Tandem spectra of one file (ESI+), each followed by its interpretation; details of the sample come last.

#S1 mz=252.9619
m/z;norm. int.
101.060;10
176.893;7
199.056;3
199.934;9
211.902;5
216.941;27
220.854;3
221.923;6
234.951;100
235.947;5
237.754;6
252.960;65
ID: Reads as inorganic or metal-containing ion. tR 60 s.

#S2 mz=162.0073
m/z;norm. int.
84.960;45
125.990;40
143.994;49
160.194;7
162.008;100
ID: Reads as inorganic or metal-containing ion. tR 79 s.

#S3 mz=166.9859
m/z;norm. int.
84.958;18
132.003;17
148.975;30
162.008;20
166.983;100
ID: Reads as inorganic or metal-containing ion. A better scan would help confirm this. tR 67 s.

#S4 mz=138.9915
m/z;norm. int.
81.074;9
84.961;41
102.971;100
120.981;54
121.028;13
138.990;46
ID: Reads as inorganic or metal-containing ion. tR 60 s.

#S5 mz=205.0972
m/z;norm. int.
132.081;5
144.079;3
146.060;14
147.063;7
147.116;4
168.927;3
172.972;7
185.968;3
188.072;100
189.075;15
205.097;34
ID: [M+H]+ of C11H12N2O2, probably Tryptophan, NC(Cc1c[nH]c2ccccc12)C(=O)O. Likely class: Indoles and derivatives. A better scan would help confirm this. tR 66 s.
Chance of each structure for C11H12N2O2 [M+H]+: Tryptophan, NC(Cc1c[nH]c2ccccc12)C(=O)O 72%; other 28%
Fragment ions: m/z 132.081 C9H10N+; m/z 146.060 C9H8NO+; m/z 188.072 C11H10NO2+; m/z 205.097 C11H13N2O2+ (precursor)

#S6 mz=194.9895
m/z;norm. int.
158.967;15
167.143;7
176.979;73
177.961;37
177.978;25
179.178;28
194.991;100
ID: The ion is C6H4NaO6+. A better scan would help confirm this. tR 67 s.

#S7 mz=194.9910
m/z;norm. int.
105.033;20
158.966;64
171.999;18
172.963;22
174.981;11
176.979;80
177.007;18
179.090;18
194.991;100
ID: The ion is C6H4NaO6+. A better scan would help confirm this. tR 75 s.

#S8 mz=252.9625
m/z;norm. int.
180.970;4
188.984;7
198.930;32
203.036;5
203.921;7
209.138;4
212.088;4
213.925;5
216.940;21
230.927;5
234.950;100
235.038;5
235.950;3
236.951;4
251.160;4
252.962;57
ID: Reads as inorganic or metal-containing ion. tR 61 s.

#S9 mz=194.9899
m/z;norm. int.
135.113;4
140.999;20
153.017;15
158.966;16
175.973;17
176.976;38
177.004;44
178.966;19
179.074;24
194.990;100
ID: Tentative composition C6H4NaO6+. A better scan would help confirm this. tR 69 s.

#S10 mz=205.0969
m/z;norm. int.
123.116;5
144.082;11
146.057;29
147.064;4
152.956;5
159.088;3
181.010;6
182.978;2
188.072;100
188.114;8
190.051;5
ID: [M+H]+ of C11H12N2O2, probably Tryptophan, NC(Cc1c[nH]c2ccccc12)C(=O)O. Likely class: Indoles and derivatives. A better scan would help confirm this. tR 64 s.
Chance of each structure for C11H12N2O2 [M+H]+: Tryptophan, NC(Cc1c[nH]c2ccccc12)C(=O)O 75%; 2-(1H-indol-3-ylmethylamino)acetic acid, O=C(O)CNCc1c[nH]c2ccccc12 3%; other 22%
Fragment ions: m/z 144.082 C10H10N+; m/z 188.072 C11H10NO2+

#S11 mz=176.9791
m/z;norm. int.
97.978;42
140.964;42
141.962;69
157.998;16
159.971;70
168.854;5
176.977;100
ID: Reads as inorganic or metal-containing ion. tR 75 s.

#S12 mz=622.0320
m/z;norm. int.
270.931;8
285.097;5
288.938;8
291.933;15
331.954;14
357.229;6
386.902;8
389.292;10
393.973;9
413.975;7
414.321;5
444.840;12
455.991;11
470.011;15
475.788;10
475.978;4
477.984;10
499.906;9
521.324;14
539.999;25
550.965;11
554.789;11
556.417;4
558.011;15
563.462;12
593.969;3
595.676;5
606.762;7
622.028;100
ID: Neutral losses: CH2O2 + H2O to 558.011, C6H10O4 to 475.978. tR 66 s.

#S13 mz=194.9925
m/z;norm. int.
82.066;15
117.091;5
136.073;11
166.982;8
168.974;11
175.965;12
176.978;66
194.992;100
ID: Ion C6H4NaO6+, likely [M+Na]+ of C6H4O6; structure open. A better scan would help confirm this. tR 78 s.
Chance of each structure for C6H4O6 [M+Na]+: Tetrahydroxyquinone, O=C1C(O)=C(O)C(=O)C(O)=C1O 18%; 4-hydroxyfuran-2,3-dicarboxylic acid, O=C(O)c1occ(O)c1C(=O)O 6%; 4,5-dihydroxy-6-oxopyran-3-carboxylic acid, O=C(O)c1coc(=O)c(O)c1O 4%; 3-hydroxyfuran-2,4-dicarboxylic acid, O=C(O)c1coc(C(=O)O)c1O (in silico) 3%; other 69%
Fragment ions: m/z 168.974 C4H2NaO6+; m/z 194.992 C6H4NaO6+ (precursor)

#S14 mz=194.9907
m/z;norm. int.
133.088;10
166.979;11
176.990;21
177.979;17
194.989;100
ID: Tentative composition C6H4NaO6+. A better scan would help confirm this. tR 71 s.

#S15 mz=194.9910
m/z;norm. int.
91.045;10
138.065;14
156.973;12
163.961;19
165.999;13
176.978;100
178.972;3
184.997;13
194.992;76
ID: Tentative composition C6H4NaO6+. tR 72 s.
Chance of each structure for C6H4O6 [M+Na]+: Tetrahydroxyquinone, O=C1C(O)=C(O)C(=O)C(O)=C1O 15%; other 85%
Fragment ions: m/z 156.973 C3H2NaO6+; m/z 194.992 C6H4NaO6+ (precursor)

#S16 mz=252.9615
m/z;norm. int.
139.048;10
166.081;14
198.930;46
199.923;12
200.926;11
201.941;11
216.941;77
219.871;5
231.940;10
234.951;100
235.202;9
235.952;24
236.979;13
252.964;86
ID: Reads as inorganic or metal-containing ion. tR 58 s.

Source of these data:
Source: Homo sapiens
Acquired on: maXis
Study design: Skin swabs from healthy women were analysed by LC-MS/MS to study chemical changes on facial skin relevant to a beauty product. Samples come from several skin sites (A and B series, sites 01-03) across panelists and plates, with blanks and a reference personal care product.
Material: facial skin swab
Method: C18 reverse phase, ESI positive, maXis
Extract: ethanol-water 1:1
Clinical group: healthy
Project: Shiseido skin samples
